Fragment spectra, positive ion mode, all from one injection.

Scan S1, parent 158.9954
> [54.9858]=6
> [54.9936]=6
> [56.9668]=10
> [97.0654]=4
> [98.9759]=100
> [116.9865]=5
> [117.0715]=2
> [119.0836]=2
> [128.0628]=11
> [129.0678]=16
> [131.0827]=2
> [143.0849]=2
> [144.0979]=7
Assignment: Likely inorganic or metal-containing ion. RT 1.5 min.

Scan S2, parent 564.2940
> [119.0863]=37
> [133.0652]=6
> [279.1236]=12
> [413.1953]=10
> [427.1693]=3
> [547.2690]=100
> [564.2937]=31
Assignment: Tentative composition C33H42NO7+. RT 1.5 min.
Peak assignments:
119.0863: C9H11+
133.0652: C9H9O+
279.1236: C15H19O5+
413.1953: C24H29O6+
547.2690: C33H39O7+
564.2937: precursor

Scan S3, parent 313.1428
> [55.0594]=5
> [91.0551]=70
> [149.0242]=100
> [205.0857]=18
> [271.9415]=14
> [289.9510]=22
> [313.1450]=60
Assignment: Likely Benzyl butyl phthalate, CCCCOC(=O)c1ccccc1C(=O)OCc1ccccc1 or a close isomer (C19H20O4, [M+H]+). Likely class: Benzene and substituted derivatives. RT 1.5 min.
Ranked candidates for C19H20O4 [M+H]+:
Benzyl butyl phthalate, CCCCOC(=O)c1ccccc1C(=O)OCc1ccccc1 0.44
none of these 0.56
Peak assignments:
91.0551: C7H7+
149.0242: C8H5O3+
205.0857: C12H13O3+
313.1450: precursor

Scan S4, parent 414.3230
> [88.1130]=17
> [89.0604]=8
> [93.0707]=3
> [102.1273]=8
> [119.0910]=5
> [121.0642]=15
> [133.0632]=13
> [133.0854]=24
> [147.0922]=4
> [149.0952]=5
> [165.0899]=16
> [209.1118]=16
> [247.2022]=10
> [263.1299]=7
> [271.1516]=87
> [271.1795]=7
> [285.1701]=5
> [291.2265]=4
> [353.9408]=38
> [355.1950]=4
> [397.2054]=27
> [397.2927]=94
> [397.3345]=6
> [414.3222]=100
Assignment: Tentative composition C23H44NO5+. This scan alone may not settle the call. RT 1.6 min.

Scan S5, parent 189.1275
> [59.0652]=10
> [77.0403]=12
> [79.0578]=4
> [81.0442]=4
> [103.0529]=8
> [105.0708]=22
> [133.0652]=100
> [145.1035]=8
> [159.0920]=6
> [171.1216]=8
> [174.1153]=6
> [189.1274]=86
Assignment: Tentative composition C13H17O+. This spectrum alone may not be enough to confirm it. RT 1.6 min.
Peak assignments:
105.0708: C8H9+
133.0652: C9H9O+
189.1274: precursor

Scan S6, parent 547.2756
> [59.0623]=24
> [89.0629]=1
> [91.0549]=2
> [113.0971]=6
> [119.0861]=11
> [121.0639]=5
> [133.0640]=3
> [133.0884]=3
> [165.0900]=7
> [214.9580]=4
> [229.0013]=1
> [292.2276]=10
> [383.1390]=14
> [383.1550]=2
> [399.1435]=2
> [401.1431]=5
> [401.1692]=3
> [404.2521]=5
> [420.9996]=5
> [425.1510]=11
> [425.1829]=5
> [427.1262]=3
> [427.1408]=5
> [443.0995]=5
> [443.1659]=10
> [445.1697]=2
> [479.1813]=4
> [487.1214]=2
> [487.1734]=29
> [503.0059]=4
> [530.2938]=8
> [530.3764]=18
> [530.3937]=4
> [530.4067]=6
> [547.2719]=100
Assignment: By mass alone: 119.0861 C9H11+, 91.0549 C7H7+. RT 1.5 min.

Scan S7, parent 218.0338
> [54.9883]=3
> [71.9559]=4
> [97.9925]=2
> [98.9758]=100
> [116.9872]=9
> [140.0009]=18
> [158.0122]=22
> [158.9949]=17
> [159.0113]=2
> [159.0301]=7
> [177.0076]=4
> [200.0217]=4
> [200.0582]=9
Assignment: Reads as calcium adduct ion (CaC6H12NO5+). RT 1.6 min.

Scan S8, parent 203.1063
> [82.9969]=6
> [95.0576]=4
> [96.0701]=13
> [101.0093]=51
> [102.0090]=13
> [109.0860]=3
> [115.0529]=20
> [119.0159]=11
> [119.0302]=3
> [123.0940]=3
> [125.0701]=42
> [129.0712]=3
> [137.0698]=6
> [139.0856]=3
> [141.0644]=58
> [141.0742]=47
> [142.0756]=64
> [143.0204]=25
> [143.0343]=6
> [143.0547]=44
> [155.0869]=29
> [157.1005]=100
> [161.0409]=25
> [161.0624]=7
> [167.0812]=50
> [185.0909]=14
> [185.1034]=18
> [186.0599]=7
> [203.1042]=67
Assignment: Neutral losses: CH2O2 to 157.1005. By mass alone: 157.1005 C12H13+. RT 1.6 min.

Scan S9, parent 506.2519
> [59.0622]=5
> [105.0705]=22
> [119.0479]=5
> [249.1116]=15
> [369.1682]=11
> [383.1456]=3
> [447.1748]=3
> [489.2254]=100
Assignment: Tentative composition C30H36NO6+. RT 1.5 min.
Peak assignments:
105.0705: C8H9+
249.1116: C14H17O4+
369.1682: C22H25O5+
489.2254: C30H33O6+

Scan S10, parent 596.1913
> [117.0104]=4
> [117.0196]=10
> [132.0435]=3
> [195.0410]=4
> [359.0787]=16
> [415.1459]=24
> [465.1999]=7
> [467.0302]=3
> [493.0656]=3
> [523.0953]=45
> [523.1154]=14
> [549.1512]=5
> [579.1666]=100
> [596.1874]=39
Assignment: Neutral losses: NH3 to 579.1666. RT 1.4 min.

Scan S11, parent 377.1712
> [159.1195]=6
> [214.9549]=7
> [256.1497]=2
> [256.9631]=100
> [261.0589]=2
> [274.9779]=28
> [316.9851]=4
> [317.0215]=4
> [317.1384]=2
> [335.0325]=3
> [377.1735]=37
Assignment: Tentative composition C22H26NaO4+. This ion alone may not settle the call. Some main peaks are unassigned, so the spectrum may be mixed. RT 1.5 min.

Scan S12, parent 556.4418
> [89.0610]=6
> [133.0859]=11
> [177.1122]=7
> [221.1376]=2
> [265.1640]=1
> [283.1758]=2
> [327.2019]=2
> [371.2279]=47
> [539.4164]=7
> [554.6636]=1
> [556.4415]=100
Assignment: Likely Octaethylene glycol monododecyl ether, CCCCCCCCCCCCOCCOCCOCCOCCOCCOCCOCCOCCO or a close isomer (C28H58O9, [M+NH4]+). Likely class: Organooxygen compounds. RT 1.5 min.
Ranked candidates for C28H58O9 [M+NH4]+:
Octaethylene glycol monododecyl ether, CCCCCCCCCCCCOCCOCCOCCOCCOCCOCCOCCOCCO 0.71
none of these 0.29
Peak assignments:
133.0859: C6H13O3+
177.1122: C8H17O4+
327.2019: C14H31O8+
371.2279: C16H35O9+
539.4164: C28H59O9+
556.4415: precursor

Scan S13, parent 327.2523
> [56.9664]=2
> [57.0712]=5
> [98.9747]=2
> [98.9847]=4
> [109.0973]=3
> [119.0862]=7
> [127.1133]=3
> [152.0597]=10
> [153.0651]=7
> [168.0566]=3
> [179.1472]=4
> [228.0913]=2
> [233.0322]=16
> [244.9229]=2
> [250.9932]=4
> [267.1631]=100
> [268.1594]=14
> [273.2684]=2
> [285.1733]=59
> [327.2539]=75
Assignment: Tentative composition C19H35O4+. This spectrum alone may not be enough to confirm it. Some main peaks are unassigned, so the spectrum may be mixed. RT 1.5 min.

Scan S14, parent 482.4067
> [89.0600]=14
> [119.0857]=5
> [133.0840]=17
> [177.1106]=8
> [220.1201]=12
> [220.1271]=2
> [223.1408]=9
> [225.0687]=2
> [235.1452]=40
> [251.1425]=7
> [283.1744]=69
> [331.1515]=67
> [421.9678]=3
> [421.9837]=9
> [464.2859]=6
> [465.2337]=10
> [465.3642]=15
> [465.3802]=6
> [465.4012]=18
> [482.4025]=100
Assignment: Likely formula C25H52O7 ([M+NH4]+, ion C25H56NO7+). RT 1.6 min.

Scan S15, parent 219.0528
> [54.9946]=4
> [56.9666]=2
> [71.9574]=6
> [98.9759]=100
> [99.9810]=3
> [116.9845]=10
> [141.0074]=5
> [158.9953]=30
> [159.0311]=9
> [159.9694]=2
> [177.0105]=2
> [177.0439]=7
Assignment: Likely metal adduct ion. RT 1.5 min.

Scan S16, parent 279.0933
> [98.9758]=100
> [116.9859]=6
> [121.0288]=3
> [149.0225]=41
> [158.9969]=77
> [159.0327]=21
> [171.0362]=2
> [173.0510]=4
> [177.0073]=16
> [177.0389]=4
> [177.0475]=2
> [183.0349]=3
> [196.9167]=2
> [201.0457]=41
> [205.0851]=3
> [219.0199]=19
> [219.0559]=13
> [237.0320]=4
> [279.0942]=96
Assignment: Composition C18H16OP+; not identified further. Some main peaks are unassigned, so the spectrum may be mixed. RT 1.6 min.

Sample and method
Study design: Human vitreous was collected during surgery from patients with different eye diseases and profiled for amino acids and lipids. The design compares diagnosis groups: epiretinal membrane, proliferative diabetic retinopathy and retinal detachment. No treatments were applied.
Method: positive mode
Run type: pooled QC
Dataset: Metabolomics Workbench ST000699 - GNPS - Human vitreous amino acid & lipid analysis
Tags: Metabolomics Workbench, ST000699, MS analysis
